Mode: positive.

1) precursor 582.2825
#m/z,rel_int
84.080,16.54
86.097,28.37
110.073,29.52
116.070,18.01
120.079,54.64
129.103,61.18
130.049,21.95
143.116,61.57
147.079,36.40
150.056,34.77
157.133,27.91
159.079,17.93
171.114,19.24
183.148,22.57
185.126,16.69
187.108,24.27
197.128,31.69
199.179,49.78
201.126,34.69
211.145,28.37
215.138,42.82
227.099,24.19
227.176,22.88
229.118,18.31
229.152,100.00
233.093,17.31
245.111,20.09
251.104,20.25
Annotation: Low-mass fragments fit 116.070 C5H10NO2+, 86.097 C5H12N+. Possible markers: 86.097 (leucine or isoleucine immonium). Formula: undetermined. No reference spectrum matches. RT 227 s.

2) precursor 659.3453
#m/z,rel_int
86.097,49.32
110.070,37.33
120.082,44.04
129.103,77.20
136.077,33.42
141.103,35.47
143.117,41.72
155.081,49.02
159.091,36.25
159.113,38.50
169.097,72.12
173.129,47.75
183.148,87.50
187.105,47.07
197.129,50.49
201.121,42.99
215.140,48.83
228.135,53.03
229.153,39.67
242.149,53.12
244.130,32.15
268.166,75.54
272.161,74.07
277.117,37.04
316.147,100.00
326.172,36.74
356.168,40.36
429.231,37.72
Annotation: Low-mass fragments fit 159.091 C10H11N2+. Possible markers: 159.091 (tryptophan immonium). Formula: undetermined. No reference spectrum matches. RT 227 s.

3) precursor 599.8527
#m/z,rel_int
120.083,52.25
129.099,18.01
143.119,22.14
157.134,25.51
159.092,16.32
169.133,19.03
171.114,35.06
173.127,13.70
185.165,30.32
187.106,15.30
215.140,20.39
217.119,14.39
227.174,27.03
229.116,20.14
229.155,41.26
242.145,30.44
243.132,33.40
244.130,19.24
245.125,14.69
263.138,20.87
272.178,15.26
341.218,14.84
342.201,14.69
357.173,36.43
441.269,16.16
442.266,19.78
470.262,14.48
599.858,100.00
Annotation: Low-mass fragments fit 159.092 C10H11N2+, 157.134 C8H17N2O+, 143.119 C7H15N2O+. Possible markers: 159.092 (tryptophan immonium). Formula: undetermined. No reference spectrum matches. RT 228 s.

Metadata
Source: Mus musculus
Instrument: maXis 4G
Material: duodenum
Extract: methanol-water (7:3)
Treatment: vehicle
Title: Bile acids gavage experiment
Keywords: bile acids, mice
Repository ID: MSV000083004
